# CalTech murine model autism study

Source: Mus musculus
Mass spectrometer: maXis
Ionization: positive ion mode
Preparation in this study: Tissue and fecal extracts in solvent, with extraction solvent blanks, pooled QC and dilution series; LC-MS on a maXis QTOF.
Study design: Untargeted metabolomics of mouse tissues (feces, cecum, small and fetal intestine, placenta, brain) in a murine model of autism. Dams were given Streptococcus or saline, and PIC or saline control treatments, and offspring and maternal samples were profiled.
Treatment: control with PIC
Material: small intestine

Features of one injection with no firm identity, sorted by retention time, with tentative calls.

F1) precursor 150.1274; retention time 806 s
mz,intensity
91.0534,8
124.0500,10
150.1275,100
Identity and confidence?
Best ion formula, uncertain: C10H16N+. This scan alone may not settle the call.

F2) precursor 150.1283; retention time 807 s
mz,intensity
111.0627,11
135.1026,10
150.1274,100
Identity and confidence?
Best ion formula, uncertain: C10H16N+. This scan alone may not settle the call.

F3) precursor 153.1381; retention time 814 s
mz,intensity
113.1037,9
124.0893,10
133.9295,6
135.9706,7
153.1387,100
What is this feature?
Best ion formula, uncertain: C9H17N2+. This scan alone may not settle the call.

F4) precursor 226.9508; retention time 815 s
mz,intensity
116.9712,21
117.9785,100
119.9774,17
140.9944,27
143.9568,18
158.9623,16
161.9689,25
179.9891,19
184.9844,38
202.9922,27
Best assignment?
Likely inorganic or metal-containing ion.

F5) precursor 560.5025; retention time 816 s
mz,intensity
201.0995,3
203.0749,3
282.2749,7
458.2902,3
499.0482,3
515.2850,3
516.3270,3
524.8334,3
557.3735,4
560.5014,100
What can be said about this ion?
Ion formula C34H67NNaO3+; adduct and structure open. This ion alone may not settle the call.

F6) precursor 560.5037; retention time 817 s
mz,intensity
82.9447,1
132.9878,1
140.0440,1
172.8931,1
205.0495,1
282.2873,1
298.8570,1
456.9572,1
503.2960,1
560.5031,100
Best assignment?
Ion formula C34H67NNaO3+; adduct and structure open. This ion alone may not settle the call.

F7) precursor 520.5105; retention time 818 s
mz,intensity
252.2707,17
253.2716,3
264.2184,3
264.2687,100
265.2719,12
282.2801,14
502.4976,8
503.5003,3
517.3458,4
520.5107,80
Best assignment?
Ion formula C34H66NO2+; adduct and structure open. This scan alone may not settle the call.
Assigned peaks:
  264.2687: C18H34N+
  282.2801: C18H36NO+
  502.4976: C34H64NO+
  520.5107: precursor

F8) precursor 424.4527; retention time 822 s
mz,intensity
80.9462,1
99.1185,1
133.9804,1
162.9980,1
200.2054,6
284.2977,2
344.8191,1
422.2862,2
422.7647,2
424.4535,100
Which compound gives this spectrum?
Best ion formula, uncertain: C28H58NO+. This scan alone may not settle the call.

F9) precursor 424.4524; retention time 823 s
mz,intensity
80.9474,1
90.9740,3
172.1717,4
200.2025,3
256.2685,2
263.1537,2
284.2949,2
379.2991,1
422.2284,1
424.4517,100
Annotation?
Best ion formula, uncertain: C28H58NO+. This scan alone may not settle the call.

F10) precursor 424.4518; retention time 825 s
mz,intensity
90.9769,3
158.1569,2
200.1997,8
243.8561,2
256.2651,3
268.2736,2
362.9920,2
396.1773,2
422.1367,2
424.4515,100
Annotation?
Best ion formula, uncertain: C28H58NO+. This scan alone may not settle the call.

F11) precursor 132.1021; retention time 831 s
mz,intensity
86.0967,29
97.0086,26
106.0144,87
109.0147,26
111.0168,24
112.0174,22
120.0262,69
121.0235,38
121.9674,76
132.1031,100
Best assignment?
C6H14NO2+; most likely C6H13NO2 as [M+H]+. No structure assigned. Some main peaks are unassigned, so the spectrum may be mixed.

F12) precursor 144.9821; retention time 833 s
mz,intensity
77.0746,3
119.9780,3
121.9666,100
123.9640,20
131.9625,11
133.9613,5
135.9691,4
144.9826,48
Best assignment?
Likely inorganic or metal-containing ion.

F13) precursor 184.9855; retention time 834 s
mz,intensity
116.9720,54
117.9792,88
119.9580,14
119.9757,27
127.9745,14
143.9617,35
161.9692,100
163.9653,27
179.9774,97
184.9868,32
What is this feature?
Likely inorganic or metal-containing ion.

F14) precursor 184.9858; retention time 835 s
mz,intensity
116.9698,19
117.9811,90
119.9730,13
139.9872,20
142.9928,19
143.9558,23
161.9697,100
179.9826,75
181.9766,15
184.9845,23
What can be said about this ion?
Likely inorganic or metal-containing ion.

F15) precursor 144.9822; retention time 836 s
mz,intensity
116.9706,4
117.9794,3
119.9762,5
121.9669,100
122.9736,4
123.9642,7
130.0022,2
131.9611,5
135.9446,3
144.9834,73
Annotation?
Likely inorganic or metal-containing ion.

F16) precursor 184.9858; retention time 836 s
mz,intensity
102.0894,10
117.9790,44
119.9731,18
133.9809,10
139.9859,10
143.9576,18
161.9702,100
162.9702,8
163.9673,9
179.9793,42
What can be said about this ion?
Likely inorganic or metal-containing ion.

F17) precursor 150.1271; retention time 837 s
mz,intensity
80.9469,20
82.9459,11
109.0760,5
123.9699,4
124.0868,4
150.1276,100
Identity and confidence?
Best ion formula, uncertain: C10H16N+.

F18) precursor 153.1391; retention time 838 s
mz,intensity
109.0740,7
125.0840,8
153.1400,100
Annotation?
Best ion formula, uncertain: C9H17N2+. This scan alone may not settle the call.

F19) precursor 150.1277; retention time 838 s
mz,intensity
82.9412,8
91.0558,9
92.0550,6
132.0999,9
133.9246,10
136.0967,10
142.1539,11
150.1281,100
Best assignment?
Best ion formula, uncertain: C10H16N+.

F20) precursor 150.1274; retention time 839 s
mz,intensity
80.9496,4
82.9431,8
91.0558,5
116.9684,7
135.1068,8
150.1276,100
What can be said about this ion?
Best ion formula, uncertain: C10H16N+.

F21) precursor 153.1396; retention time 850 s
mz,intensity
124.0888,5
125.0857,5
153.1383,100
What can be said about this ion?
Best ion formula, uncertain: C9H17N2+. This scan alone may not settle the call.

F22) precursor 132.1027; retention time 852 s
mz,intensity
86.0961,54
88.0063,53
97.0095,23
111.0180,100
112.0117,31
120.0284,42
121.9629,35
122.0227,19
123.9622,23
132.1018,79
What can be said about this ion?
C6H14NO2+; most likely C6H13NO2 as [M+H]+. No structure assigned. Some main peaks are unassigned, so the spectrum may be mixed.

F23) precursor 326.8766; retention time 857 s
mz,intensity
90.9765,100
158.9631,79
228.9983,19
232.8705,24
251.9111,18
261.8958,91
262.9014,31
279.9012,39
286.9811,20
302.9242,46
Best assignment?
Likely inorganic or metal-containing ion.

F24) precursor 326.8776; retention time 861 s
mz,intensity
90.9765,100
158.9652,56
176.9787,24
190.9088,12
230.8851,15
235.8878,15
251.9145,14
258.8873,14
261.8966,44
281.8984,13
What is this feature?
Likely inorganic or metal-containing ion.

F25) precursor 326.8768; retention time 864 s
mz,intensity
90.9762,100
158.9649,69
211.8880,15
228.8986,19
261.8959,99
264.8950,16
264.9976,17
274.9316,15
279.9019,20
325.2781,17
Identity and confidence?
Likely inorganic or metal-containing ion.

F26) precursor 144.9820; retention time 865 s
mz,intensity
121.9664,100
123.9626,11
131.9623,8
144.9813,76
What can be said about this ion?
Likely inorganic or metal-containing ion.

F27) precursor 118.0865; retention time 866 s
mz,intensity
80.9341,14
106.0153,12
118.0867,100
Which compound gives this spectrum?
Best ion formula, uncertain: C5H12NO2+.

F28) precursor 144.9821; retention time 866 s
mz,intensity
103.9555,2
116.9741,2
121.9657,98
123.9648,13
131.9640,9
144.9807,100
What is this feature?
Likely inorganic or metal-containing ion.

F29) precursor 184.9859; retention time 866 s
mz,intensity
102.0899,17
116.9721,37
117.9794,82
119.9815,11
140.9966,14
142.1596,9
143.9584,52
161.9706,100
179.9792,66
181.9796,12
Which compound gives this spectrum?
Likely inorganic or metal-containing ion.

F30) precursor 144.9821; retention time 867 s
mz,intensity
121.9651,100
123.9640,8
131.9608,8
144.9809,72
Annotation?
Likely inorganic or metal-containing ion.
